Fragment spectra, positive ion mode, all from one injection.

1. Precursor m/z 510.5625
mz:508.548 ab:100
mz:254.286 ab:53 C17H36N+
mz:464.523 ab:35 C32H66N+ (loss of C2H6O)
mz:256.266 ab:23 C16H34NO+
mz:226.256 ab:20
mz:282.317 ab:18 C19H40N+
mz:255.287 ab:15
mz:465.529 ab:14
mz:284.296 ab:14 C18H38NO+
mz:510.556 ab:14 precursor
mz:296.332 ab:10 C20H42N+
mz:83.088 ab:10
mz:268.301 ab:9 C18H38N+
mz:102.091 ab:9 C5H12NO+
mz:85.103 ab:8 C6H13+
mz:283.317 ab:7
mz:240.268 ab:7 C16H34N+
mz:95.086 ab:6 C7H11+
Interpretation: Composition C34H72NO+; not identified further. This scan alone may not settle the call. Observed at 7.8 min.
Candidates for C34H71NO [M+H]+, with the chance of each: CCCCCCCCCCCCCCCCCC[NH+]([O-])CCCCCCCCCCCCCCCC (in silico) 13%; N-ethyl-N-hexadecylhexadecan-1-amine oxide, CCCCCCCCCCCCCCCC[N+]([O-])(CC)CCCCCCCCCCCCCCCC 3%; something else 84%

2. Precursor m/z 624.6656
mz:520.582 ab:100 C36H74N+
mz:282.316 ab:71 C19H40N+
mz:624.665 ab:38 precursor
mz:522.597 ab:31 C36H76N+
mz:521.583 ab:22
mz:283.317 ab:19
mz:264.269 ab:13 C18H34N+
mz:606.656 ab:12 C41H84NO+ (loss of H2O)
mz:268.299 ab:10 C18H38N+
mz:523.595 ab:10
mz:85.103 ab:7
mz:506.572 ab:6 C35H72N+
mz:538.582 ab:6
mz:296.341 ab:6
mz:97.105 ab:6
mz:83.085 ab:6 C6H11+
mz:621.431 ab:5
mz:339.349 ab:5
Interpretation: Ion formula probably C41H86NO2+. Observed at 8.0 min.

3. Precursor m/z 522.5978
mz:522.599 ab:100 precursor
mz:254.287 ab:25 C17H36N+
mz:282.319 ab:21 C19H40N+
mz:226.255 ab:10 C15H32N+
mz:270.280 ab:7
mz:85.102 ab:6 C6H13+
mz:437.494 ab:5
mz:283.322 ab:5
mz:198.223 ab:5 C13H28N+
mz:88.075 ab:4
mz:436.489 ab:4 C30H62N+ (loss of C6H14)
mz:284.297 ab:4
mz:83.086 ab:3 C6H11+
mz:493.558 ab:3
mz:492.551 ab:3 C34H70N+ (loss of C2H6)
mz:102.089 ab:2
mz:81.071 ab:2
mz:255.289 ab:2
Interpretation: Ion formula probably C36H76N+. Class: Organonitrogen compounds. Observed at 7.8 min.

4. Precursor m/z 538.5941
mz:536.578 ab:100
mz:284.296 ab:34 C18H38NO+
mz:282.314 ab:19 C19H40N+
mz:538.588 ab:18 precursor
mz:88.076 ab:17 C4H10NO+
mz:254.286 ab:17 C17H36N+
mz:492.553 ab:15 C34H70N+ (loss of C2H6O)
mz:285.304 ab:10
mz:102.093 ab:8 C5H12NO+
mz:493.550 ab:6
mz:282.285 ab:5
mz:268.301 ab:5 C18H38N+
mz:83.087 ab:4 C6H11+
mz:85.100 ab:4 C6H13+
mz:283.318 ab:4
mz:482.535 ab:4
mz:130.124 ab:3
mz:255.294 ab:2
Interpretation: Ion formula probably C36H76NO+. This scan alone may not settle the call. Observed at 7.8 min.

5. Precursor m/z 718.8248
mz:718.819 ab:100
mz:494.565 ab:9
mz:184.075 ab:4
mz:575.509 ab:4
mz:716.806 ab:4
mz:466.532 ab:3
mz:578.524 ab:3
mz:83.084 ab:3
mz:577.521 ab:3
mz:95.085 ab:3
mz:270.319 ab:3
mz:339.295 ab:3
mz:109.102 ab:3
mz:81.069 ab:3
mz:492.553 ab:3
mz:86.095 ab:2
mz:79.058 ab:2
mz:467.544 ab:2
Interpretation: Low-mass fragments fit 109.102 C8H13+, 86.095 C5H12N+, 83.084 C6H11+. Observed at 7.8 min.

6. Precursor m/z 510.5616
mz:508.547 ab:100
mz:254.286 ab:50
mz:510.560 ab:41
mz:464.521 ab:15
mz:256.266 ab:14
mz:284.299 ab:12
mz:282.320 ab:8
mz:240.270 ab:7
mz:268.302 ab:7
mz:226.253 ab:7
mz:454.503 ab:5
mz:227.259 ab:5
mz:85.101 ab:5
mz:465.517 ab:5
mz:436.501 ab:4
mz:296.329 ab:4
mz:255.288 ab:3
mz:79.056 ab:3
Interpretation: Composition C34H72NO+; not identified further. Observed at 7.9 min.

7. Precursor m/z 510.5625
mz:508.548 ab:100
mz:254.287 ab:67 C17H36N+
mz:464.519 ab:36 C32H66N+ (loss of C2H6O)
mz:256.265 ab:24 C16H34NO+
mz:510.557 ab:19 precursor
mz:226.254 ab:13 C15H32N+
mz:284.297 ab:13 C18H38NO+
mz:282.317 ab:12 C19H40N+
mz:465.519 ab:12
mz:83.086 ab:9 C6H11+
mz:268.300 ab:8 C18H38N+
mz:240.276 ab:7
mz:269.307 ab:6
mz:285.305 ab:5
mz:296.331 ab:5 C20H42N+
mz:324.364 ab:4 C22H46N+
mz:85.100 ab:4 C6H13+
mz:88.074 ab:4 C4H10NO+
Interpretation: Composition C34H72NO+; not identified further. This scan alone may not settle the call. Observed at 7.8 min.
Candidates for C34H71NO [M+H]+, with the chance of each: CCCCCCCCCCCCCCCCCC[NH+]([O-])CCCCCCCCCCCCCCCC (in silico) 13%; N-ethyl-N-hexadecylhexadecan-1-amine oxide, CCCCCCCCCCCCCCCC[N+]([O-])(CC)CCCCCCCCCCCCCCCC 3%; something else 84%

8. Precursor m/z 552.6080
mz:282.317 ab:100 C19H40N+
mz:552.613 ab:18 precursor
mz:550.586 ab:16
mz:283.321 ab:15
mz:254.286 ab:14 C17H36N+
mz:520.581 ab:14 C36H74N+ (loss of CH4O)
mz:268.297 ab:10
mz:521.592 ab:9
mz:83.085 ab:7 C6H11+
mz:298.310 ab:6 C19H40NO+
mz:269.304 ab:5
mz:253.775 ab:4
mz:466.525 ab:4
mz:465.505 ab:4 C32H65O+ (loss of C5H13N)
mz:77.897 ab:4
mz:292.337 ab:4
mz:177.115 ab:4
mz:253.820 ab:4
Interpretation: Ion formula probably C37H78NO+. Observed at 8.0 min.

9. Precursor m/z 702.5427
mz:339.292 ab:100 C21H39O3+
mz:81.070 ab:52 C6H9+
mz:83.085 ab:46 C6H11+
mz:337.275 ab:43 C21H37O3+
mz:79.055 ab:37 C6H7+
mz:95.088 ab:32
mz:340.293 ab:27
mz:184.074 ab:26
mz:308.302 ab:25
mz:279.267 ab:23 C19H35O+
mz:85.099 ab:23 C6H13+
mz:313.269 ab:22
mz:561.528 ab:22 C37H69O3+
mz:364.262 ab:21
mz:97.067 ab:20
mz:155.008 ab:20
mz:107.084 ab:19 C8H11+
mz:563.546 ab:19 C37H71O3+
Interpretation: Ion formula probably C39H77NO7P+. Observed at 8.0 min.

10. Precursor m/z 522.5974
mz:522.600 ab:100 precursor
mz:254.285 ab:20 C17H36N+
mz:282.317 ab:13 C19H40N+
mz:85.102 ab:9 C6H13+
mz:226.255 ab:7 C15H32N+
mz:436.485 ab:6 C30H62N+ (loss of C6H14)
mz:492.549 ab:6 C34H70N+ (loss of C2H6)
mz:270.281 ab:6
mz:270.316 ab:5 C18H40N+
mz:255.291 ab:5
mz:88.076 ab:3
mz:268.303 ab:3 C18H38N+
mz:520.549 ab:3
mz:83.085 ab:2 C6H11+
mz:240.269 ab:2 C16H34N+
mz:284.306 ab:2
mz:268.269 ab:2
mz:283.316 ab:2
Interpretation: Ion formula probably C36H76N+. Class: Organonitrogen compounds. Observed at 7.7 min.

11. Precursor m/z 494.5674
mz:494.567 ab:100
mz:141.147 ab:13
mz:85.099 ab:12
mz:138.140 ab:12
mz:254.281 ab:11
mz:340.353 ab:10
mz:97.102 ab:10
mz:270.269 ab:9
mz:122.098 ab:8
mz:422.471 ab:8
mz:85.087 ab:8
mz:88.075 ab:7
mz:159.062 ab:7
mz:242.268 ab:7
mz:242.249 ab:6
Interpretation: Ion formula probably C34H72N+. This scan alone may not settle the call. Observed at 7.8 min.

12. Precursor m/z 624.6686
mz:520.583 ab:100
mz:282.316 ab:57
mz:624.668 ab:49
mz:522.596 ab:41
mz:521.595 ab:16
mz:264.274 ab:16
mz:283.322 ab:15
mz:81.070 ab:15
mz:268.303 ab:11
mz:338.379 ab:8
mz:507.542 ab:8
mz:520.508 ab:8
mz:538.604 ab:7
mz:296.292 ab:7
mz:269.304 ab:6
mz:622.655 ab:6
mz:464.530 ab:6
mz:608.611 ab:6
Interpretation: Ranked ion formulas (unconfirmed): C41H86NO2+, score 0.67. Under C41H86NO2+: peaks explained: 522.596 C36H76N+, 520.583 C36H74N+, 338.379 C23H48N+, 296.292 C19H38NO+, 282.316 C19H40N+, 268.303 C18H38N+, 81.070 C6H9+. Observed at 8.0 min.

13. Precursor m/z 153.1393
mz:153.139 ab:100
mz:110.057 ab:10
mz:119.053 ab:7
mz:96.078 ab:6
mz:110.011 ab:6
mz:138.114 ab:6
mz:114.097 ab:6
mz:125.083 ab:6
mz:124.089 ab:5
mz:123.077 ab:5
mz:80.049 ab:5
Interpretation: Ion formula probably C9H17N2+. This scan alone may not settle the call. Observed at 7.9 min.

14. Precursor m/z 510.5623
mz:508.547 ab:100
mz:254.286 ab:48 C17H36N+
mz:464.521 ab:25 C32H66N+ (loss of C2H6O)
mz:510.558 ab:21 precursor
mz:226.254 ab:20 C15H32N+
mz:256.265 ab:14 C16H34NO+
mz:284.295 ab:11 C18H38NO+
mz:282.316 ab:11 C19H40N+
mz:88.076 ab:10 C4H10NO+
mz:255.290 ab:10
mz:296.328 ab:7
mz:465.521 ab:6
mz:268.303 ab:5 C18H38N+
mz:478.539 ab:5 C33H68N+ (loss of CH4O)
mz:240.269 ab:5 C16H34N+
mz:257.267 ab:5
mz:241.272 ab:4
mz:283.324 ab:4
Interpretation: Composition C34H72NO+; not identified further. This scan alone may not settle the call. Observed at 7.7 min.
Candidates for C34H71NO [M+H]+, with the chance of each: CCCCCCCCCCCCCCCCCC[NH+]([O-])CCCCCCCCCCCCCCCC (in silico) 13%; N-ethyl-N-hexadecylhexadecan-1-amine oxide, CCCCCCCCCCCCCCCC[N+]([O-])(CC)CCCCCCCCCCCCCCCC 3%; something else 84%

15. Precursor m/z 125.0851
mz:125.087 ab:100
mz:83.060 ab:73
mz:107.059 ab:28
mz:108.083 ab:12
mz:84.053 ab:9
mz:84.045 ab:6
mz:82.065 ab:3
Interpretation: Low-mass fragments fit 108.083 C7H10N+, 84.045 C4H6NO+. Observed at 7.7 min.

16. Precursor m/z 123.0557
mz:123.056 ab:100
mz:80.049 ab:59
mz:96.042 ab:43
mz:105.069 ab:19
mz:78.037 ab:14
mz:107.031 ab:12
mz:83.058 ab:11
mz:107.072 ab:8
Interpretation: Composition C6H7N2O+; not identified further. This scan alone may not settle the call. Observed at 7.7 min.

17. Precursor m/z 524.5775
mz:522.596 ab:100
mz:254.285 ab:41 C17H36N+
mz:282.316 ab:28 C19H40N+
mz:524.584 ab:24
mz:492.556 ab:12 C34H70N+ (loss of CH4O)
mz:436.489 ab:11 C30H62N+ (loss of C5H12O)
mz:268.302 ab:11 C18H38N+
mz:226.254 ab:9 C15H32N+
mz:255.287 ab:7
mz:284.299 ab:7
mz:283.322 ab:6
mz:85.101 ab:5 C6H13+
mz:454.501 ab:4 C30H64NO+ (loss of C5H10)
mz:240.271 ab:4 C16H34N+
mz:478.538 ab:4
mz:270.286 ab:4
mz:198.223 ab:4
mz:493.543 ab:3
Interpretation: Composition C35H74NO+; not identified further. Observed at 8.0 min.

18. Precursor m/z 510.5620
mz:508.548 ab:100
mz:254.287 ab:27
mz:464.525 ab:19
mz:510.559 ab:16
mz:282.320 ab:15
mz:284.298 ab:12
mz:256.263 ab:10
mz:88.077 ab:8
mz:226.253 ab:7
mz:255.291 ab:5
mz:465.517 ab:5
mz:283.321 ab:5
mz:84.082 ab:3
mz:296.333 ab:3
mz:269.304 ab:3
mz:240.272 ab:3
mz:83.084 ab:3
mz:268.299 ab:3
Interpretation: Composition C34H72NO+; not identified further. Observed at 7.8 min.

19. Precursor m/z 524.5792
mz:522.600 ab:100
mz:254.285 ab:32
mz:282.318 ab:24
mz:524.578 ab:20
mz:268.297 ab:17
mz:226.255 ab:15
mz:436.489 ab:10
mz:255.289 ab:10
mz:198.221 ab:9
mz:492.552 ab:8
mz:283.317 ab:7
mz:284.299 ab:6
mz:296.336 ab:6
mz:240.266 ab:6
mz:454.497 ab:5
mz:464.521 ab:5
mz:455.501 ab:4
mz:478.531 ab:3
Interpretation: Composition C35H74NO+; not identified further. Observed at 7.9 min.

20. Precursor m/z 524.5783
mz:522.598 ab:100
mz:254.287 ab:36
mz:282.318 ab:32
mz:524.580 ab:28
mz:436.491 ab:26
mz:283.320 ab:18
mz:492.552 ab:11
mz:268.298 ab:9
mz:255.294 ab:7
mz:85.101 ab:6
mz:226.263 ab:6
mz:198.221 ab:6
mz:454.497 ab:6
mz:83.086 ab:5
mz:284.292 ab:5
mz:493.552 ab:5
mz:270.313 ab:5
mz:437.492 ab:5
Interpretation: Composition C35H74NO+; not identified further. Observed at 8.0 min.

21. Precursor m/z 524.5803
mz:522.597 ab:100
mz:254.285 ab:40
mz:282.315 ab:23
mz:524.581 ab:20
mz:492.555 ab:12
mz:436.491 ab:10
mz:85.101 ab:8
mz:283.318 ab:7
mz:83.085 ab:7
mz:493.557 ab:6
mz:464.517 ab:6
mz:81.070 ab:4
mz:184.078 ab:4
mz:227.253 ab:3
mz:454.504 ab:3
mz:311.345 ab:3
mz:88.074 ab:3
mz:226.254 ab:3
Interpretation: Composition C35H74NO+; not identified further. Observed at 8.0 min.

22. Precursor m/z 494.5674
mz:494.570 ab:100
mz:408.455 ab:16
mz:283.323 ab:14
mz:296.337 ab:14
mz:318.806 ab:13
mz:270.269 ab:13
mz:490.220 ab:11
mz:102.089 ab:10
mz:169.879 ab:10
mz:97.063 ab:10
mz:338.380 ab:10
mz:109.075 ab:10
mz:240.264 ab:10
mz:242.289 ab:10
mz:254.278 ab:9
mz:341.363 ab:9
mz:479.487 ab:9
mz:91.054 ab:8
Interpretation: Ion formula probably C34H72N+. This scan alone may not settle the call. Observed at 7.9 min.

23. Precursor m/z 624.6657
mz:282.318 ab:100 C19H40N+
mz:520.586 ab:77 C36H74N+
mz:521.583 ab:45
mz:522.594 ab:44 C36H76N+
mz:624.672 ab:38 precursor
mz:296.336 ab:28
mz:492.556 ab:18 C34H70N+
mz:523.604 ab:16
mz:268.300 ab:12 C18H38N+
mz:283.321 ab:11
mz:97.105 ab:10
mz:81.069 ab:10 C6H9+
mz:264.272 ab:9 C18H34N+
mz:606.654 ab:9 C41H84NO+ (loss of H2O)
mz:352.393 ab:8 C24H50N+
mz:510.568 ab:8
mz:93.068 ab:8
mz:139.118 ab:8
Interpretation: Ion formula probably C41H86NO2+. Observed at 8.0 min.

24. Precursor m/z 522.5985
mz:522.598 ab:100 precursor
mz:254.285 ab:17 C17H36N+
mz:282.318 ab:14 C19H40N+
mz:226.255 ab:11 C15H32N+
mz:492.552 ab:10 C34H70N+ (loss of C2H6)
mz:270.281 ab:9
mz:436.491 ab:9 C30H62N+ (loss of C6H14)
mz:270.315 ab:7 C18H40N+
mz:493.557 ab:6
mz:268.302 ab:6 C18H38N+
mz:284.298 ab:6
mz:83.085 ab:5 C6H11+
mz:85.100 ab:4 C6H13+
mz:88.076 ab:3
mz:240.269 ab:3 C16H34N+
mz:454.494 ab:3
mz:98.097 ab:2
mz:125.000 ab:2
Interpretation: Ion formula probably C36H76N+. Observed at 7.7 min.

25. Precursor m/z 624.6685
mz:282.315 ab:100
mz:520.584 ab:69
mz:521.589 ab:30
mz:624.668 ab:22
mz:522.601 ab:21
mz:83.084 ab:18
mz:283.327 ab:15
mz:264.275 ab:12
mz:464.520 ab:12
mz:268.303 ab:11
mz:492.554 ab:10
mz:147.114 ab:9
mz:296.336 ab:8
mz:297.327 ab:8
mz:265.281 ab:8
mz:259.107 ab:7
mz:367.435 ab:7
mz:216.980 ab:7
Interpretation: Ranked ion formulas (unconfirmed): C41H86NO2+, score 0.60. Under C41H86NO2+: fragment formulas: 522.601 C36H76N+, 520.584 C36H74N+, 492.554 C34H70N+, 464.520 C32H66N+, 282.315 C19H40N+, 268.303 C18H38N+, 83.084 C6H11+. Observed at 7.9 min.

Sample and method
Listed for the study as a whole: Mus musculus, Trypanosoma cruzi
Acquired on: maXis
Data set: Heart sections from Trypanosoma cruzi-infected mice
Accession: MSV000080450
